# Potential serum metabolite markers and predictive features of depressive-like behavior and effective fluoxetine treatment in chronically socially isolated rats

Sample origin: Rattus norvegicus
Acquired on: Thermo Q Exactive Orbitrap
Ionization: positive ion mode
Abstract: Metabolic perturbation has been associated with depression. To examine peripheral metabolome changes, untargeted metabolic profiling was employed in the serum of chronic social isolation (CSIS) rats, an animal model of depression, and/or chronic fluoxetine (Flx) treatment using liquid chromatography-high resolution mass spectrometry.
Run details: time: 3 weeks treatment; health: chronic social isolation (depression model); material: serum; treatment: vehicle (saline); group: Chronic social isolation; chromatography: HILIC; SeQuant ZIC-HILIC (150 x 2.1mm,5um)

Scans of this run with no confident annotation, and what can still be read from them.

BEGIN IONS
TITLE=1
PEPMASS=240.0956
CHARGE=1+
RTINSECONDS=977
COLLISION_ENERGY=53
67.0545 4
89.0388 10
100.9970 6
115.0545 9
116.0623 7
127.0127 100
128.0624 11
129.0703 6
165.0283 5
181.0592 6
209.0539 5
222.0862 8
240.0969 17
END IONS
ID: Ion formula C13H17ClNO+; adduct and structure open. What was isolated is the M+2 isotope of that ion.

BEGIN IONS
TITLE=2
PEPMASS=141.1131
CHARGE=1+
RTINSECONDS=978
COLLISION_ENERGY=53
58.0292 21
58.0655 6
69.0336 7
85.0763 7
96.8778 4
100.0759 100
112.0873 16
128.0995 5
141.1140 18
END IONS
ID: Ion formula C6H13N4+; adduct and structure open. Some main peaks are unassigned, so the spectrum may be mixed.

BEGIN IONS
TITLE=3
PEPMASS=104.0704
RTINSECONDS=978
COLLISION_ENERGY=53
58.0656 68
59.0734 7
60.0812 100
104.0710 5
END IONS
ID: Likely formula C4H9NO2 ([M+H]+, ion C4H10NO2+). Estimated probability 0.74. The spectrum may be mixed.
Annotated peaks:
- 104.0710 C4H10NO2+ (precursor)
- 60.0812 C3H10N+ loss of CO2
- 58.0656 C3H8N+ loss of CH2O2

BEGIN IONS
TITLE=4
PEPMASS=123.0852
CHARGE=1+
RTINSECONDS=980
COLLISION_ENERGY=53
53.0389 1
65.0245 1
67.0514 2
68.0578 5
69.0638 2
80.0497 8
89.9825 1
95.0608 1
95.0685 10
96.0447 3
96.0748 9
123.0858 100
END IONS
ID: Precursor loses HCN to 96.0748. No confident formula. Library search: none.

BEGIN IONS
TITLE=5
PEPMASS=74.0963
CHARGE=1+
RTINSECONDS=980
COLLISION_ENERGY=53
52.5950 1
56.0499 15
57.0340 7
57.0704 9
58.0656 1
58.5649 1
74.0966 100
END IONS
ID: Best ion formula, uncertain: C4H12N+.

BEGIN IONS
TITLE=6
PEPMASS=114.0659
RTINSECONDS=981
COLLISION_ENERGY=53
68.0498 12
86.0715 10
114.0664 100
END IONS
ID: Ion formula C4H8N3O+; adduct and structure open. This scan alone may not settle the call.

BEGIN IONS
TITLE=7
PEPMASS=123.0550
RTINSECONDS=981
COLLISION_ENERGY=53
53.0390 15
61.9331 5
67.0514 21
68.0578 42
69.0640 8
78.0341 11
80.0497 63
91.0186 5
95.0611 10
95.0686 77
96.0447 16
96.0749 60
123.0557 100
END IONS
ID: Ion formula C6H7N2O+; adduct and structure open. The spectrum may be mixed.

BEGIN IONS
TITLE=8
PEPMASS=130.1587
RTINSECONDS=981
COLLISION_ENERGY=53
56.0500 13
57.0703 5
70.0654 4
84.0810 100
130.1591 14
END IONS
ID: Best ion formula, uncertain: C8H20N+. Some main peaks are unassigned, so the spectrum may be mixed. The spectrum may be mixed.

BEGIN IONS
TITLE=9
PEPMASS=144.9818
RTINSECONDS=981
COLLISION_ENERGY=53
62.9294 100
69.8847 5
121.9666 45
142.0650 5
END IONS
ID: Reads as inorganic or metal-containing ion. Estimated probability 0.65.

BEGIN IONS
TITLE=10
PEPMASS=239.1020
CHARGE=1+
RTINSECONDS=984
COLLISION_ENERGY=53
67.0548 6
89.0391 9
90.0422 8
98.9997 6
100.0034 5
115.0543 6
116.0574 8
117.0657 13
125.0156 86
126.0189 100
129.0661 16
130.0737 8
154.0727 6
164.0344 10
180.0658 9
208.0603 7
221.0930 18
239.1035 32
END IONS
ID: Ion formula C13H17ClNO+; adduct and structure open. What was isolated is the M+1 isotope of that ion.

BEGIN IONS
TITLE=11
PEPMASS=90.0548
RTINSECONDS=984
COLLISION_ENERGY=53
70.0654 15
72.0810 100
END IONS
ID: Best ion formula, uncertain: C3H8NO2+. Some main peaks are unassigned, so the spectrum may be mixed.

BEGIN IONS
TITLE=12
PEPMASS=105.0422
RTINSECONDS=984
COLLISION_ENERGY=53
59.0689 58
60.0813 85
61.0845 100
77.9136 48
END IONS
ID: Best ion formula, uncertain: C4H6N2Na+. This scan alone may not settle the call.

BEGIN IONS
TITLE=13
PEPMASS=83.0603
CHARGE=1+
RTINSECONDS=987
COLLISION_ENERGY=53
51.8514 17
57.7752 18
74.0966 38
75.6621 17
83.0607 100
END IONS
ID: Ion formula C4H7N2+; adduct and structure open. This scan alone may not settle the call.

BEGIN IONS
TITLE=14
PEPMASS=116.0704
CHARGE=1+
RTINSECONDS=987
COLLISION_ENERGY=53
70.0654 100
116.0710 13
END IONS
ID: Likely formula C5H9NO2 ([M+H]+, ion C5H10NO2+). Class: Carboxylic acids and derivatives. Estimated probability 0.77.
Ranked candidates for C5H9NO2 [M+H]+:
- Proline, O=C(O)C1CCCN1: 34%
- none of these: 66%
Annotated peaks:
- 116.0710 C5H10NO2+ (precursor)
- 70.0654 C4H8N+ loss of CH2O2

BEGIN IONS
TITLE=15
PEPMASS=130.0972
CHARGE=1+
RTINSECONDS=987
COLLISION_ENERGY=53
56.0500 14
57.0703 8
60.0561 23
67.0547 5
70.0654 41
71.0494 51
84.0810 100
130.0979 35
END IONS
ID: Ion formula C5H12N3O+; adduct and structure open. Estimated probability 1.00. The spectrum may be mixed.
Ranked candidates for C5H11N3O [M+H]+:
- 4-guanidinobutanal, N=C(N)NCCCC=O: 17%
- 2-hydroxypyrrolidine-1-carboximidamide, N=C(N)N1CCCC1O: 4%
- none of these: 79%
Annotated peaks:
- 130.0979 C5H12N3O+ (precursor)
- 71.0494 C4H7O+ loss of CH5N3
- 70.0654 C4H8N+ loss of CH4N2O
- 57.0703 C4H9+ loss of CH3N3O
- 56.0500 C3H6N+ loss of C2H6N2O

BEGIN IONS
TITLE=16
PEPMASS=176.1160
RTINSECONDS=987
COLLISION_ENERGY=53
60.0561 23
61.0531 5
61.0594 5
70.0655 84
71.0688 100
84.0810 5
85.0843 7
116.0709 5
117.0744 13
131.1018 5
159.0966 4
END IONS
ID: No confident formula. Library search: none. The spectrum may be mixed.

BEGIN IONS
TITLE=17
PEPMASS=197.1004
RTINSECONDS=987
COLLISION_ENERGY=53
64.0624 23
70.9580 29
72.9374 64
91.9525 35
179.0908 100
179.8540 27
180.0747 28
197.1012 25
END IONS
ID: Tentatively Arginine, NC(N)=NCCCC(N)C(=O)O (C6H14N4O2, [M+Na]+).

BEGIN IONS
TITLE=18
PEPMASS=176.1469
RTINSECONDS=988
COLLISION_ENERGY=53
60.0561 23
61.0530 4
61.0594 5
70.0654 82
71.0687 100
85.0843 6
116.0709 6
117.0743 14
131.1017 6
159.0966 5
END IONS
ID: Ion formula C8H19N2O2+; adduct and structure open. What was isolated is the M+1 isotope of that ion. The spectrum may be mixed.

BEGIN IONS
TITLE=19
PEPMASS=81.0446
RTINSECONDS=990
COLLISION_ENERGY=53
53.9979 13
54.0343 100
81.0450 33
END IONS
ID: Likely formula C4H4N2 ([M+H]+, ion C4H5N2+). Estimated probability 0.88.
Ranked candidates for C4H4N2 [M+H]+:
- Pyrimidine, c1cncnc1: 29%
- Pyridazine, c1ccnnc1: 7%
- Pyrazine, c1cnccn1: 7%
- none of these: 57%
Annotated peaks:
- 81.0450 C4H5N2+ (precursor)
- 54.0343 C3H4N+ loss of HCN

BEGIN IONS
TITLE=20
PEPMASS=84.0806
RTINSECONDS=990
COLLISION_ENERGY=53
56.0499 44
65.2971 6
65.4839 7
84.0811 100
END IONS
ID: Likely formula C5H9N ([M+H]+, ion C5H10N+). This scan alone may not settle the call. Estimated probability 0.72. The spectrum may be mixed.
Ranked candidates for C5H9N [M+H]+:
- Pentanenitrile, CCCCC#N: 14%
- 2-Methylbutyronitrile, CCC(C)C#N: 7%
- none of these: 79%
Annotated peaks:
- 84.0811 C5H10N+ (precursor)
- 56.0499 C3H6N+ loss of C2H4

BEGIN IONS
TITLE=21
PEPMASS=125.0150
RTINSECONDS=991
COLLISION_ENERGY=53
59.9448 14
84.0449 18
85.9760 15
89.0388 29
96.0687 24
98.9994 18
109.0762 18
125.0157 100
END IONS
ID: Ion formula C7H6Cl+; adduct and structure open. This scan alone may not settle the call.

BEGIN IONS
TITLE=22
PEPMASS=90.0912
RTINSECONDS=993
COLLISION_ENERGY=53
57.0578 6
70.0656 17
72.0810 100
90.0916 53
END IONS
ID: Tentatively Dimethylethanolamine, CN(C)CCO (C4H11NO, [M+H]+). Class: Organonitrogen compounds. Estimated probability 0.58. The spectrum may be mixed.
Ranked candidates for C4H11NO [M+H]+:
- Dimethylethanolamine, CN(C)CCO: 58%
- none of these: 42%
Annotated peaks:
- 90.0916 C4H12NO+ (precursor)
- 72.0810 C4H10N+ loss of H2O

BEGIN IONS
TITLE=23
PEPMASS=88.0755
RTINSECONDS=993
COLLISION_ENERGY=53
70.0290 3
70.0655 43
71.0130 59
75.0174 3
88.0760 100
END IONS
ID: Likely formula C4H9NO ([M+H]+, ion C4H10NO+).

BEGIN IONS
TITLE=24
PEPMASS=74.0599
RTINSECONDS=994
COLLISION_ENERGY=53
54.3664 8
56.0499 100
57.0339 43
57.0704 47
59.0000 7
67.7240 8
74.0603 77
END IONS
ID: Tentatively Aminoacetone, CC(=O)CN (C3H7NO, [M+H]+). Estimated probability 0.51. The spectrum may be mixed.
Ranked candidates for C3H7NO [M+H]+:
- Aminoacetone, CC(=O)CN: 51%
- none of these: 49%
Annotated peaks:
- 74.0603 C3H8NO+ (precursor)
- 57.0339 C3H5O+ loss of NH3
- 56.0499 C3H6N+ loss of H2O

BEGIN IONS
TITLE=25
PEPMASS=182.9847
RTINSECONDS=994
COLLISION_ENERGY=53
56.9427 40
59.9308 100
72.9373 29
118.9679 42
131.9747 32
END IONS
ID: Reads as inorganic or metal-containing ion. Estimated probability 0.80.
